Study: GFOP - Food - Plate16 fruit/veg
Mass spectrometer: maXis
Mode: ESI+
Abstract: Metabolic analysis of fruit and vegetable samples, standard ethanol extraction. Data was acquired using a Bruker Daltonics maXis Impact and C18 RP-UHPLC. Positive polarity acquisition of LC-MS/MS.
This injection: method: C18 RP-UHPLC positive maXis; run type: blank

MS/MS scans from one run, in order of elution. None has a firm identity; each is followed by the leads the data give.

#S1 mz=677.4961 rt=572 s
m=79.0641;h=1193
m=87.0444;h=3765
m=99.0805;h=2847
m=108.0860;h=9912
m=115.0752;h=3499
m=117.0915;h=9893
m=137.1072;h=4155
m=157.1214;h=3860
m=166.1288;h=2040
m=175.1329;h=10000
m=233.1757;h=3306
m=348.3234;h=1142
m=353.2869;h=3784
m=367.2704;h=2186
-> Low-mass fragments fit 137.1072 C8H13N2+, 117.0915 C6H13O2+, 99.0805 C6H11O+, 87.0444 C4H7O2+.

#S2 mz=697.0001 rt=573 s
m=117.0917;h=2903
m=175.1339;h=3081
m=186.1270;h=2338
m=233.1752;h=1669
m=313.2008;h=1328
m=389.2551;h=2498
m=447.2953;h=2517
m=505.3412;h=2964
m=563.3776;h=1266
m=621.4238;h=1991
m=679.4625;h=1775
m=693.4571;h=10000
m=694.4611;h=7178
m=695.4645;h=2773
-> Low-mass fragments fit 117.0917 C6H13O2+.

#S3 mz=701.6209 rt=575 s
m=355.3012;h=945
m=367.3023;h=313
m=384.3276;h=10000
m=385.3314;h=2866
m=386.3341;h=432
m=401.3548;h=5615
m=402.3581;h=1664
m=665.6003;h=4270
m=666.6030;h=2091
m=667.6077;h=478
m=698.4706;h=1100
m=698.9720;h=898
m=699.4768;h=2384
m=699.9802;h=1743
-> Best ion formula, uncertain: C44H81N2O4+. Likely class: Fatty Acyls. Confidence 0.67.
Ranked candidates for C44H80N2O4 [M+H]+: CCCCCCC(O)CCCCCCCCCCC(=O)NCc1cccc(CNC(=O)CCCCCCCCCCC(O)CCCCCC)c1 0.28; CCCCCCC(O)CCCCCCCCCCC(=O)NCc1ccc(CNC(=O)CCCCCCCCCCC(O)CCCCCC)cc1 0.17; CCCCCCCC(O)CCCCCCCCCC(=O)NCc1cccc(CNC(=O)CCCCCCCCCC(O)CCCCCCC)c1 0.03; something else 0.52
Assigned peaks: 355.3012: C25H39O+; 384.3276: C26H42NO+; 665.6003: C44H77N2O2+ (2 H2O lost)

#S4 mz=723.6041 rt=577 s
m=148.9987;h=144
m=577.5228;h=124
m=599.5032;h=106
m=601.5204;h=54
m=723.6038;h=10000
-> Best ion formula, uncertain: C44H80N2NaO4+. Another ion of the same compound would help confirm this. Confidence 0.68.
Assigned peaks: 601.5204: C39H69O4+ (C5H11N2Na lost); 723.6038: C44H80N2NaO4+ (precursor)

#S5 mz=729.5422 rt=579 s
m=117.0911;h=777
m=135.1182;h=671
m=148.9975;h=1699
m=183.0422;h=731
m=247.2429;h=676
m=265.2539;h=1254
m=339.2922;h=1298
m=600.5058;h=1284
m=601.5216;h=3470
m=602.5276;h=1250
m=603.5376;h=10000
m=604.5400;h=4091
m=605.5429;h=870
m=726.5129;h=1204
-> C41H78O8P+; most likely C41H77O8P as [M+H]+. No structure assigned. Likely class: Glycerophospholipids. Confidence 0.90.
Ranked candidates for C41H77O8P [M+H]+: CCCCCCCCC=CCCCCCCCC(=O)OCC(COP(=O)(O)OCC)OC(=O)CCCCCCCC=CCCCCCCCC 0.30; CCCCCCCCC=CCCCCCCCC(=O)OCC(COP(=O)(OC)OC)OC(=O)CCCCCCCC=CCCCCCCCC 0.07; CCCCCCCC=CCCCCCCCC(=O)OCC(COP(=O)(O)OCC)OC(=O)CCCCCCCC=CCCCCCCCCC 0.05; something else 0.58
Assigned peaks: 117.0911: C6H13O2+; 183.0422: C5H12O5P+; 247.2429: C18H31+; 601.5216: C39H69O4+ (C2H9O4P lost); 603.5376: C39H71O4+ (C2H7O4P lost)

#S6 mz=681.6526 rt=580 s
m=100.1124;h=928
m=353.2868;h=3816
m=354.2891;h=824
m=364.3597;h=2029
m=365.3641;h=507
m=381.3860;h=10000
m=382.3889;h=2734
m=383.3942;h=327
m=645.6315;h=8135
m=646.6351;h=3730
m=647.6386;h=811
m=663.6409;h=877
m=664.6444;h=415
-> Neutral losses: 2 H2O to 645.6315. Low-mass fragments fit 100.1124 C6H14N+.

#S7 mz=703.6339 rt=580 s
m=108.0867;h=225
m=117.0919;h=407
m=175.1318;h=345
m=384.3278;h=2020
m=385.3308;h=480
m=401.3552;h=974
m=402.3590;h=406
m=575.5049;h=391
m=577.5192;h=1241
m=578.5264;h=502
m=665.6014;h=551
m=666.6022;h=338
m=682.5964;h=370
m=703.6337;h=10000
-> C42H84N2NaO4+; most likely C42H84N2O4 as [M+Na]+. No structure assigned. Likely class: Fatty Acyls. Another ion of the same compound would help confirm this. Confidence 0.87.
Assigned peaks: 384.3278: C26H42NO+; 703.6337: C42H84N2NaO4+ (precursor)

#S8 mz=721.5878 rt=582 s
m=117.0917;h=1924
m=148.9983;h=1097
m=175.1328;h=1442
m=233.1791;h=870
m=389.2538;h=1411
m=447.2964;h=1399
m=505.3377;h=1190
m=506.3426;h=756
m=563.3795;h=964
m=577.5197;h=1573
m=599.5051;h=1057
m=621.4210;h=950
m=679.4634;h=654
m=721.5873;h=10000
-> Low-mass fragments fit 117.0917 C6H13O2+.

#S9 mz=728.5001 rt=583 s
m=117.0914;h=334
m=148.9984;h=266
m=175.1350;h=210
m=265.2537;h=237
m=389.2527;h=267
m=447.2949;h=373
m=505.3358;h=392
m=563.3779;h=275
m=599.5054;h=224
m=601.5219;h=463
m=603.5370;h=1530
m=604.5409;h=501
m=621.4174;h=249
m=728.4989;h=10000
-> Low-mass fragments fit 117.0914 C6H13O2+.

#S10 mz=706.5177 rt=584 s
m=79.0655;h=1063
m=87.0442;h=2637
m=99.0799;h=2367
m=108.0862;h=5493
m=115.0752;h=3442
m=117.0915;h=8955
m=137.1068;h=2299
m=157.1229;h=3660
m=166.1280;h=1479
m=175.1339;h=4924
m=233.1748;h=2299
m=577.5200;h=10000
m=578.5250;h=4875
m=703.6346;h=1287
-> Low-mass fragments fit 157.1229 C9H17O2+, 137.1068 C8H13N2+, 117.0915 C6H13O2+, 87.0442 C4H7O2+.

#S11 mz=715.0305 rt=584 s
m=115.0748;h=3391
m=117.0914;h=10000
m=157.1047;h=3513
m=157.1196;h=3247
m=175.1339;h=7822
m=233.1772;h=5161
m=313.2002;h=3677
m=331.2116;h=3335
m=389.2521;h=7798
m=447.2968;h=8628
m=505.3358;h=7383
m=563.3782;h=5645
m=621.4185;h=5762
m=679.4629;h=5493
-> Low-mass fragments fit 117.0914 C6H13O2+.

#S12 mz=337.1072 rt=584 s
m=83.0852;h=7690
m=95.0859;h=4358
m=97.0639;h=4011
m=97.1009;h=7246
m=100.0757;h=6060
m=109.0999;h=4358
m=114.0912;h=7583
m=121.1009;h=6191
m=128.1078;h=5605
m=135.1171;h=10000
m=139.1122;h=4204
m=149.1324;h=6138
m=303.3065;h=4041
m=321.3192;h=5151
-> Low-mass fragments fit 139.1122 C9H15O+, 135.1171 C10H15+, 121.1009 C9H13+, 100.0757 C5H10NO+, 97.1009 C7H13+, 95.0859 C7H11+, 83.0852 C6H11+. Formula candidates: C12H21N2O7S+ 0.18.

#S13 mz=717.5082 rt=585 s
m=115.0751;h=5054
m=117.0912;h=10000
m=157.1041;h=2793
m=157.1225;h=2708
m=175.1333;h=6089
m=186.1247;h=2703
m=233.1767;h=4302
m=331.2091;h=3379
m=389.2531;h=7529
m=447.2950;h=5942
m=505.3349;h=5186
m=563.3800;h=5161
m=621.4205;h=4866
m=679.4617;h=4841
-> Low-mass fragments fit 157.1225 C9H17O2+, 117.0912 C6H13O2+.

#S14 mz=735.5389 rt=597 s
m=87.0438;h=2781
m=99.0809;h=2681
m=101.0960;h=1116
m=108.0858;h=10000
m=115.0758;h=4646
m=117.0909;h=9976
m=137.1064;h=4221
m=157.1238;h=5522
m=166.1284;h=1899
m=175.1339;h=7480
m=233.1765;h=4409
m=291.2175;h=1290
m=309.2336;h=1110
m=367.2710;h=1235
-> Low-mass fragments fit 137.1064 C8H13N2+, 115.0758 C6H11O2+, 99.0809 C6H11O+, 87.0438 C4H7O2+.

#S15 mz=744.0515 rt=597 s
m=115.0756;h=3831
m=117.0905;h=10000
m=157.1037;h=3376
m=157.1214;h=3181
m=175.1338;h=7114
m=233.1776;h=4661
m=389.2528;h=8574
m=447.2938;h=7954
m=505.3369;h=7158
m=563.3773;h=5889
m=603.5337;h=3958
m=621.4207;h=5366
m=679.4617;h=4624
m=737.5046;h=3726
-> Low-mass fragments fit 115.0756 C6H11O2+.

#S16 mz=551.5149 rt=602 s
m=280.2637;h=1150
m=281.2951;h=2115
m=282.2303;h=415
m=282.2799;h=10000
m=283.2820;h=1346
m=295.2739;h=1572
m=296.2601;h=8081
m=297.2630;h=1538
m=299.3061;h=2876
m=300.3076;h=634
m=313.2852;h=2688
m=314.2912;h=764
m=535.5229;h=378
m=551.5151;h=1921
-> Best ion formula, uncertain: C34H67N2O3+. Confidence 0.84.
Assigned peaks: 280.2637: C18H34NO+; 281.2951: C18H37N2+; 282.2799: C18H36NO+; 295.2739: C18H35N2O+; 299.3061: C18H39N2O+; 313.2852: C18H37N2O2+; 551.5151: C34H67N2O3+ (precursor)

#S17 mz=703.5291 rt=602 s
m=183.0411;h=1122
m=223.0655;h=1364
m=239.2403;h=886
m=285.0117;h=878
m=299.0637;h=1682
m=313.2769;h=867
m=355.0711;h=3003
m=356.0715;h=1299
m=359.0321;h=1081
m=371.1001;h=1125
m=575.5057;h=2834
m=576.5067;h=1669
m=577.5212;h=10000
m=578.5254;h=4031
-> C39H76O8P+; most likely C39H75O8P as [M+H]+. No structure assigned. Confidence 0.87.
Ranked candidates for C39H75O8P [M+H]+: 1-palmitoyl-2-oleoyl-glycero-3-phosphoethanol, CCCCCCCCC=CCCCCCCCC(=O)OC(COC(=O)CCCCCCCCCCCCCCC)COP(=O)(O)OCC 0.30; CCCCCCCCC=CCCCCCCCC(=O)OCC(COP(=O)(O)OCC)OC(=O)CCCCCCCCCCCCCCC 0.07; something else 0.63
Assigned peaks: 183.0411: C5H12O5P+; 575.5057: C37H67O4+ (C2H9O4P lost); 577.5212: C37H69O4+ (C2H7O4P lost)

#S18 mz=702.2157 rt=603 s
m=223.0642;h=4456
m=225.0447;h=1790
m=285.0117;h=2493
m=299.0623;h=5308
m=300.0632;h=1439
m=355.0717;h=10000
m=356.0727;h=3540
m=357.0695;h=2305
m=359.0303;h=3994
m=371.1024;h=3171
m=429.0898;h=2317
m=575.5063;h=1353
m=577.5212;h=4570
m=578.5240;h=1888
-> Reads as siloxane background ion. Confidence 0.95.

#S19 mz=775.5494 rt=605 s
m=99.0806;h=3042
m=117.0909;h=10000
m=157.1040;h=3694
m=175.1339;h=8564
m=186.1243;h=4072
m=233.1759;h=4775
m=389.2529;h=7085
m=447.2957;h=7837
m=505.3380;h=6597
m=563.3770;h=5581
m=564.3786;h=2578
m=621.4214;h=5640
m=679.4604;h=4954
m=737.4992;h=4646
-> Low-mass fragments fit 99.0806 C6H11O+.

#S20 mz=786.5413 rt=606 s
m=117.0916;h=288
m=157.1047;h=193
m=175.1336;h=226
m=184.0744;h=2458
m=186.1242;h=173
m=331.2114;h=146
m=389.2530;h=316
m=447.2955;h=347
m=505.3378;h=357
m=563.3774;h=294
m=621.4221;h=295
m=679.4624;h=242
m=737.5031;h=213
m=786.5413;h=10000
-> Best ion formula, uncertain: C44H78NNaO7P+. Another ion of the same compound would help confirm this.

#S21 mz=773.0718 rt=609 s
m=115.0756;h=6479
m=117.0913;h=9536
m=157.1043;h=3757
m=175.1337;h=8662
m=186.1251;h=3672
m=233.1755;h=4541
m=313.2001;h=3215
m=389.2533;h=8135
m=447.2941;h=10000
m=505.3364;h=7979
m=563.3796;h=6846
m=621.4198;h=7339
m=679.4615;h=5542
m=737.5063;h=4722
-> Low-mass fragments fit 117.0913 C6H13O2+, 115.0756 C6H11O2+.

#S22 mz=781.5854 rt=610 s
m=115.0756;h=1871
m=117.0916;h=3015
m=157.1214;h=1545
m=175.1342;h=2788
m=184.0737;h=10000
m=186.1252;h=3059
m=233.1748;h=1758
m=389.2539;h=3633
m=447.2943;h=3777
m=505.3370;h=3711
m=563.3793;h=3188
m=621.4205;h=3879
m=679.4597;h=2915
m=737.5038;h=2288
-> Low-mass fragments fit 117.0916 C6H13O2+, 115.0756 C6H11O2+.

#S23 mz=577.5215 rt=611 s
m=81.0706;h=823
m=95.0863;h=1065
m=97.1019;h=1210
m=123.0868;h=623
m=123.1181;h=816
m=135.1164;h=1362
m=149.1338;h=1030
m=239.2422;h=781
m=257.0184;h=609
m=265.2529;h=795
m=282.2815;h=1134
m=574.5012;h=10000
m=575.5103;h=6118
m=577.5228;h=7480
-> Low-mass fragments fit 135.1164 C10H15+, 97.1019 C7H13+, 95.0863 C7H11+, 81.0706 C6H9+.

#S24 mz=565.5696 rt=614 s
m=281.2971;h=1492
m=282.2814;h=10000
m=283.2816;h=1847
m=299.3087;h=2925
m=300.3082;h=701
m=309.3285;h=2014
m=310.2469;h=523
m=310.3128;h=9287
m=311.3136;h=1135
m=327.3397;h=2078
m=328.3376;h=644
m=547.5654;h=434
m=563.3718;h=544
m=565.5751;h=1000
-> Best ion formula, uncertain: C36H73N2O2+. This spectrum alone may not be enough to confirm it.

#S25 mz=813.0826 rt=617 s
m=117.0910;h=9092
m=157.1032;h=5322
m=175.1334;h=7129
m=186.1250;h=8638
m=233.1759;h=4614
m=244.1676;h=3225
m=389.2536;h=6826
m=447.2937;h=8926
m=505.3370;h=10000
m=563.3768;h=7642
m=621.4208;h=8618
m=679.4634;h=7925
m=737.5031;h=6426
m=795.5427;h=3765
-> Low-mass fragments fit 117.0910 C6H13O2+.

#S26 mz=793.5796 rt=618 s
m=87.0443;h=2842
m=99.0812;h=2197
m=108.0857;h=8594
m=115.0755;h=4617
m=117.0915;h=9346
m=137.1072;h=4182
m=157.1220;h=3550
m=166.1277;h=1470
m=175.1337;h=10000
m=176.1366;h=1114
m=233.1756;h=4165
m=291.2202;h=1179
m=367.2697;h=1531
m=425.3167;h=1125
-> Low-mass fragments fit 137.1072 C8H13N2+, 117.0915 C6H13O2+, 115.0755 C6H11O2+, 99.0812 C6H11O+, 87.0443 C4H7O2+.

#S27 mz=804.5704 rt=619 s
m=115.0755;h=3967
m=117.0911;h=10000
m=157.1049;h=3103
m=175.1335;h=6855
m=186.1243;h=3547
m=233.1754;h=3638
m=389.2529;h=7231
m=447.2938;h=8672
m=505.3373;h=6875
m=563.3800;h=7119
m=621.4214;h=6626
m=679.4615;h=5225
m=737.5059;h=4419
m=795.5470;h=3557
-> Low-mass fragments fit 117.0911 C6H13O2+, 115.0755 C6H11O2+.

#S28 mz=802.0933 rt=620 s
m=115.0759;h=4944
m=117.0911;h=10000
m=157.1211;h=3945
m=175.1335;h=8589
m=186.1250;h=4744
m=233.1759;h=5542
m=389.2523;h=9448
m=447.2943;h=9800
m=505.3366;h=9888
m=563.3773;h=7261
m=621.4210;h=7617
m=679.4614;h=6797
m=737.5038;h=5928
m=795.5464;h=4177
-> Low-mass fragments fit 117.0911 C6H13O2+, 115.0759 C6H11O2+.

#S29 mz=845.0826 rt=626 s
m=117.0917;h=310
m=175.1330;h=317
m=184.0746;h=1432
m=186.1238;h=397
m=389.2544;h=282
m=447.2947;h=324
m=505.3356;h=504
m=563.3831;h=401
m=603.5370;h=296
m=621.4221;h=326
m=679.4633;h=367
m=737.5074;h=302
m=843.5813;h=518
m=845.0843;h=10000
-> Low-mass fragments fit 117.0917 C6H13O2+.
